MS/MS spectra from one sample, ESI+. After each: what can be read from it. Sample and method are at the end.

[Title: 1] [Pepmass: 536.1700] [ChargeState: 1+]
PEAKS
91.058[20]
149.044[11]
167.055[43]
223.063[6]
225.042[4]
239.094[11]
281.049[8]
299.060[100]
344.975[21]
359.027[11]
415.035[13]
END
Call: Reads as siloxane background ion. (p = 0.95). RT 87.1 min.

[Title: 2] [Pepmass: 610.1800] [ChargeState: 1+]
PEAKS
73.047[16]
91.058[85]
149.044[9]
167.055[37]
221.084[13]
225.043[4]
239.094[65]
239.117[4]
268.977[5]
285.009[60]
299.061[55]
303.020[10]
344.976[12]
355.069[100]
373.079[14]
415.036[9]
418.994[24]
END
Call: Reads as siloxane background ion. (p = 0.95). RT 87.1 min.

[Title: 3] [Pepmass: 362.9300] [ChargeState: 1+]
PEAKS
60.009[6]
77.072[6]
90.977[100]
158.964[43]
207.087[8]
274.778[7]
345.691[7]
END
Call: Reads as inorganic or metal-containing ion. (p = 0.65). RT 87.8 min.

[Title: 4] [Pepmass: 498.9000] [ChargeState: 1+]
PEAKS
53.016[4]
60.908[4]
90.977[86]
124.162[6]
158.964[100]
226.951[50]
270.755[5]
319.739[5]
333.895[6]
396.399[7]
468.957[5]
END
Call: Reads as salt cluster ion (C7H3O10F6Na6+). (p = 0.96). RT 88.1 min.

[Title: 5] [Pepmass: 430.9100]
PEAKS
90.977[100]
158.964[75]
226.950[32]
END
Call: Reads as inorganic or metal-containing ion. (p = 0.80). RT 88.1 min.

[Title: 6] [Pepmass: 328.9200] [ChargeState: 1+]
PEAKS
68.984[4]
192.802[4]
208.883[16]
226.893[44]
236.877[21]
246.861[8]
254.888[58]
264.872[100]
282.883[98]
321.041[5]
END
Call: Reads as inorganic or metal-containing ion. (p = 0.80). RT 88.2 min.

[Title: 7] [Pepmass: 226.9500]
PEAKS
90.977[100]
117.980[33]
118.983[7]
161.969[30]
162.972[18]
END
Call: Reads as inorganic or metal-containing ion. (p = 0.80). RT 88.2 min.

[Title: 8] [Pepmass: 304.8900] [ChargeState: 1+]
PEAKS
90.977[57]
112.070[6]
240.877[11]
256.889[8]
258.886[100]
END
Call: Best ion formula, uncertain: C6H3BrNaO8+. (p = 0.69). RT 88.2 min.

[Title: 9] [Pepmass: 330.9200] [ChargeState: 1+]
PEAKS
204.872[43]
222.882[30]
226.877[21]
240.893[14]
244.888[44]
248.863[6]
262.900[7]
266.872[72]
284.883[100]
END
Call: Reads as inorganic or metal-containing ion. (p = 0.80). RT 88.2 min.

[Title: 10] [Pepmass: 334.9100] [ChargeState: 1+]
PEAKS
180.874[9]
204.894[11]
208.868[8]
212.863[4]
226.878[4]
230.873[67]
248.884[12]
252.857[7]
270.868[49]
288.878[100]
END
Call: Reads as inorganic or metal-containing ion. (p = 0.80). RT 88.2 min.

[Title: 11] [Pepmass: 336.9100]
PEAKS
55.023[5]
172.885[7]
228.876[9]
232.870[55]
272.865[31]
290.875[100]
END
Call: Reads as inorganic or metal-containing ion. (p = 0.80). RT 88.3 min.

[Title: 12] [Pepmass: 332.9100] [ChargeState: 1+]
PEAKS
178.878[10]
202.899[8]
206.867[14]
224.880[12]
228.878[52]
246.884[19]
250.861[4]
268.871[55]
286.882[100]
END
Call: Reads as inorganic or metal-containing ion. (p = 0.80). RT 88.3 min.

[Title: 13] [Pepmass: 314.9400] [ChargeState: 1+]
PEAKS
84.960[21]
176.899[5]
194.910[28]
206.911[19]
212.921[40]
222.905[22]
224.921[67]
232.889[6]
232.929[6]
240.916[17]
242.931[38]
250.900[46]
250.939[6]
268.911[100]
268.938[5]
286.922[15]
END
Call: Reads as inorganic or metal-containing ion. (p = 0.80). RT 88.4 min.

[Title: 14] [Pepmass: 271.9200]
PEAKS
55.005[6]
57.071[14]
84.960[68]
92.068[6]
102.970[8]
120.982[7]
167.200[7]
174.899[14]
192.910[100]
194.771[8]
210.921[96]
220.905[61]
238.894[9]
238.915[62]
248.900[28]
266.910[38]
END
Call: Reads as inorganic or metal-containing ion. (p = 0.80). RT 88.4 min.

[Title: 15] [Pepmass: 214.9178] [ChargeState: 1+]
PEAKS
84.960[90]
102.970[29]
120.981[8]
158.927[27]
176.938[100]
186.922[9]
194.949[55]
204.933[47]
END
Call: Reads as inorganic or metal-containing ion. (p = 0.80). RT 88.5 min.

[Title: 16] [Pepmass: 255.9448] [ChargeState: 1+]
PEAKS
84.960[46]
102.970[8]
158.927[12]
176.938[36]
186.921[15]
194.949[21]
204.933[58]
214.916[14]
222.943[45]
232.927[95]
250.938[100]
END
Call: Reads as inorganic or metal-containing ion. (p = 0.80). RT 88.5 min.

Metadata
Sample origin: Streptomyces coelicolor
MS platform: Diones UltiMate 3000
Study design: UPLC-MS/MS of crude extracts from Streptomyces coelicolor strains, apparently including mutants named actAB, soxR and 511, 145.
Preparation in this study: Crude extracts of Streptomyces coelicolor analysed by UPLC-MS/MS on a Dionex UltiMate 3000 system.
Dataset: Streptomyces data August 2019
